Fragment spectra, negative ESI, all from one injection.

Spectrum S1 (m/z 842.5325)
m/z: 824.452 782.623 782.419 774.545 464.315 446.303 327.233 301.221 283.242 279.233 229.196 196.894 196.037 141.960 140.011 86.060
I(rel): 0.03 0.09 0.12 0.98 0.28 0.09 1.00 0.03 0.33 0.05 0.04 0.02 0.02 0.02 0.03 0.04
ann: - - - [C45H77NO7P- loss of CHNaO2] - - [C22H31O2-] - [C21H31-] [C18H31O2-] [C17H25-] - - - - -
Tentatively the lipid PE O-40:7 (C45H78NO7P, [M-H+HCOONa]-). This ion alone may not settle the call. Observed at 10.3 min. Collision energy 25.

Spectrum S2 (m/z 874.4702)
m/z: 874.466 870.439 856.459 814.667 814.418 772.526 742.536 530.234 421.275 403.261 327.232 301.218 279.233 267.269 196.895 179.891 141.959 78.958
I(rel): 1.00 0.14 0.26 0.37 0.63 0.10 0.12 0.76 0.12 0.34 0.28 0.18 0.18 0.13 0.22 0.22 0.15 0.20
Precursor loses H2O to 856.459. Observed at 10.3 min. Collision energy 25.

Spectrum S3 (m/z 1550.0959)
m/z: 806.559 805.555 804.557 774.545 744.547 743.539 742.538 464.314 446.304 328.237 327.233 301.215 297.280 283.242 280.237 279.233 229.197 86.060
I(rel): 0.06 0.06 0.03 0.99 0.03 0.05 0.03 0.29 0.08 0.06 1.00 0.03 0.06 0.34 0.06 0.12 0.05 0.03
ann: - - - - - - - [C23H47NO6P-] [C23H45NO5P-] - - - [C19H37O2-] [C21H31-] - [C18H31O2-] [C17H25-] -
The ion is C90H155N2O14P2-. Class: Glycerophospholipids. This ion alone may not settle the call. Observed at 10.4 min. Collision energy 25.

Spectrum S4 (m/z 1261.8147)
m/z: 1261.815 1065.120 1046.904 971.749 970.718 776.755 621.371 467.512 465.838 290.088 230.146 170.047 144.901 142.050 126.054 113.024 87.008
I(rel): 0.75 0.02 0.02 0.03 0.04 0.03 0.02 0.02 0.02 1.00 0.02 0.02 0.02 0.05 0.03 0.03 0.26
ann: [precursor] - - - - - - - - [C11H16NO8-] - - - [C6H8NO3-] - - -
Likely formula C65H118N2O21 ([M-H]-, ion C65H117N2O21-). Class: Sphingolipids. Observed at 10.4 min. Collision energy 25.
Chance of each structure for C65H118N2O21 [M-H]-: 0.18 GM3 d18:1/24:1, CCCCCCCCC=CCCCCCCCCCCCCCC(=O)NC(COC1OC(CO)C(OC2OC(CO)C(O)C(OC3(C(=O)O)CC(O)C(NC(C)=O)C(C(O)C(O)CO)O3)C2O)C(O)C1O)C(O)C=CCCCCCCCCCCCCC; 0.12 GM3 d20:1/22:1, CCCCCCCCC=CCCCCCCCCCCCC(=O)NC(COC1OC(CO)C(OC2OC(CO)C(O)C(OC3(C(=O)O)CC(O)C(NC(C)=O)C(C(O)C(O)CO)O3)C2O)C(O)C1O)C(O)C=CCCCCCCCCCCCCCCC; 0.04 CCCCCCC=CCCCCCCCCCC(=O)NC(COC1OC(CO)C(OC2OC(CO)C(O)C(OC3(C(=O)O)CC(O)C(NC(C)=O)C(C(O)C(O)CO)O3)C2O)C(O)C1O)C(O)C=CCCCCCCCCCCCCCCCCCCC; 0.66 not listed

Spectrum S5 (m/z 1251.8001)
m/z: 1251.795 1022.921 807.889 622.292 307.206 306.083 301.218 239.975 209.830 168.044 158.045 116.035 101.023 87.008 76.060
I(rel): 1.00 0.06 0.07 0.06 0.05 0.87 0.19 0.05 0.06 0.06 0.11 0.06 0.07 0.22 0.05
ann: [precursor] - - - [C22H27O-] [C11H16NO9-] - - - - [C6H8NO4-] [C4H6NO3-] - [C3H3O3-] -
Likely formula C63H116N2O22 ([M-H]-, ion C63H115N2O22-). Observed at 10.4 min. Collision energy 25.

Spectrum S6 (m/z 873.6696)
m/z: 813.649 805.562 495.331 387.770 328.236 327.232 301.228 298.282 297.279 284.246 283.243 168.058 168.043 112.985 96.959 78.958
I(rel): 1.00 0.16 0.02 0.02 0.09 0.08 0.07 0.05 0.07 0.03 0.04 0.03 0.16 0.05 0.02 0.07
ann: [C46H90N2O7P- loss of C2H4O2] - - - - [C22H31O2-] [C19H29N2O-] - [C19H37O2-] - - - [C4H11NO4P-] - - -
Probably SM 42:2;O3, C47H93N2O7P, as [M+HCOO]-. Observed at 10.4 min. Collision energy 25.

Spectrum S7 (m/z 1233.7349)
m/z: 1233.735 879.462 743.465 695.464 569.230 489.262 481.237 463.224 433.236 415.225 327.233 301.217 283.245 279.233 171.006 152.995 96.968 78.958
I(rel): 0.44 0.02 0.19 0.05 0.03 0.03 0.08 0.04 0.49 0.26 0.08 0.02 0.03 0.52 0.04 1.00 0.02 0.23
ann: [precursor] - [C43H68O8P-] - - - - - [C21H38O7P-] [C21H36O6P-] [C22H31O2-] - - [C18H31O2-] - [C3H6O5P-] - -
Likely formula C67H112O16P2 ([M-H]-, ion C67H111O16P2-). Observed at 10.4 min. Collision energy 25.
Chance of each structure for C67H112O16P2 [M-H]-: 0.18 CCC=CCC=CCC=CCC=CCC=CCC=CCCC(=O)OCC(O)COP(=O)(O)OCC(O)COP(=O)(O)OCC(COC(=O)CCCCCCCC=CCC=CCCCCC)OC(=O)CCCCCCCC=CCC=CCCCCC; 0.82 not listed

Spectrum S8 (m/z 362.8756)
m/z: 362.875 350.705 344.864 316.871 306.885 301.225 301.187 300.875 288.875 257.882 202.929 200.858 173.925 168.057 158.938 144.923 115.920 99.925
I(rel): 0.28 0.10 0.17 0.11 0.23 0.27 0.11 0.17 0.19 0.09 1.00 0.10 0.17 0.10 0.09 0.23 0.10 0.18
Likely inorganic or metal-containing ion. Observed at 10.5 min. Collision energy 25.

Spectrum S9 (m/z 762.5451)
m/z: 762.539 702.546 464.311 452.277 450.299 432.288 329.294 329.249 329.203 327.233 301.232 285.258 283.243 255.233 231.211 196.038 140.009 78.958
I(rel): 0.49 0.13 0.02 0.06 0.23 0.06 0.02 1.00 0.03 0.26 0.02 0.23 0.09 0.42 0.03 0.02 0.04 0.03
ann: [precursor] - - [C21H43NO7P-] [C22H45NO6P-] [C22H43NO5P-] - [C22H33O2-] - [C22H31O2-] - [C21H33-] [C21H31-] [C16H31O2-] - - - -
Ion formula probably C44H77NO7P-. Observed at 10.5 min. Collision energy 25.

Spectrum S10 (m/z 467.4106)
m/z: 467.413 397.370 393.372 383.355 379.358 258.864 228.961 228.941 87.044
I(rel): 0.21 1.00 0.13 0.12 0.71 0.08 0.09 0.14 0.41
The ion is C29H55O4-. Observed at 10.8 min. Collision energy 25.

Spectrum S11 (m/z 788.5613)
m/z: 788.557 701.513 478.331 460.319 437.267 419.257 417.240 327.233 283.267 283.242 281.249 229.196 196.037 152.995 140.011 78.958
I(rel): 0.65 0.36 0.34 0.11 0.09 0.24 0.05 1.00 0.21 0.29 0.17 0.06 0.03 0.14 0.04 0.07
ann: [precursor] - - [C24H47NO5P-] [C21H42O7P-] [C21H40O6P-] [C21H38O6P-] [C22H31O2-] - - [C18H33O2-] [C17H25-] - [C3H6O5P-] [C2H7NO4P-] -
Likely formula C46H80NO7P ([M-H]-, ion C46H79NO7P-). Class: Glycerophospholipids. Observed at 10.9 min. Collision energy 25.

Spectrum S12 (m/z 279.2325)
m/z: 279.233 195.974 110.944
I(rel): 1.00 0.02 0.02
The ion is C18H31O2-. May be an in-source fragment. Observed at 11.0 min. Collision energy 25.

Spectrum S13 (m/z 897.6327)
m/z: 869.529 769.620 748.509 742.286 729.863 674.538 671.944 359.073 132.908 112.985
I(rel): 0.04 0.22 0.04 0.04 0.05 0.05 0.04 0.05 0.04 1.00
ann: - - [C37H76NNaO10P-] - - - - - - [C2H2NaO4-]
Ion formula probably C47H91N2NaO10P-. This ion alone may not settle the call. Observed at 11.0 min. Collision energy 25.

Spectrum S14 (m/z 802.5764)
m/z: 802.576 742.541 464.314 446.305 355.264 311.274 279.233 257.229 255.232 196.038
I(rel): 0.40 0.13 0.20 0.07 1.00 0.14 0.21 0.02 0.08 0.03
ann: [precursor] - [C23H47NO6P-] [C23H45NO5P-] [C24H35O2-] [C23H35-] [C18H31O2-] - [C16H31O2-] -
Tentatively the lipid PE O-42:7 (C47H82NO7P, [M-H]-). Observed at 11.0 min. Collision energy 25.

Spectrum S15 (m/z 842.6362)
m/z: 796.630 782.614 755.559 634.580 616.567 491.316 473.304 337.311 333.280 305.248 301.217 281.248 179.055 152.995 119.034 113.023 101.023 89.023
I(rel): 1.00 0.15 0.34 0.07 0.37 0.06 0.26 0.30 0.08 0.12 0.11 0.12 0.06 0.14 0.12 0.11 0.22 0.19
Precursor loses CH2O2 to 796.630, C2H4O2 to 782.614. Observed at 11.1 min. Collision energy 25.

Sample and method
Species: Mus musculus
Mass spectrometer: Thermo Q Exactive Plus Orbitrap
Sample metadata: treatment: 24 h fasting then N-acetylcysteine; time: 3 h NAC; method: negative mode, reversed phase C18; genotype: wild type; material: liver; chromatography: Reversed phase; ACQUITY UPLC CSH C18 (100 x 2.1mm,1.7um)
Title: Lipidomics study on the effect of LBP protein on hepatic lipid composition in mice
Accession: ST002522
